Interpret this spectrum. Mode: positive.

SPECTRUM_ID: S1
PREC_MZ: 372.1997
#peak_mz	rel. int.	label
91.0543	0.013
117.0698	0.043	C9H9+
135.1169	0.014
161.1328	0.014
191.1796	0.015
194.0965	0.020
210.1280	0.284	C15H16N+
224.1437	0.015
258.1311	0.093	C16H20NS+
296.1650	0.164	C19H22NO2+ (loss of C3H8S)
297.1725	0.024
310.1807	0.065	C20H24NO2+ (loss of C2H6S)
324.1960	0.517	C21H26NO2+ (loss of CH4S)
372.1995	1.000	C22H30NO2S+ precursor
Result: Ion formula probably C22H30NO2S+. Observed at 8.0 min.

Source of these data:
Source: Burkholderia
Instrument: Orbitrap ID-X
Study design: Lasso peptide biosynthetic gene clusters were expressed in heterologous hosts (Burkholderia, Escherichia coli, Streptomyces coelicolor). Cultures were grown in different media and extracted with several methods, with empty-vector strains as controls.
Sample: medium: 2S4G; method: Orbitrap ID-X LC-MS/MS; extract: butanol
Title: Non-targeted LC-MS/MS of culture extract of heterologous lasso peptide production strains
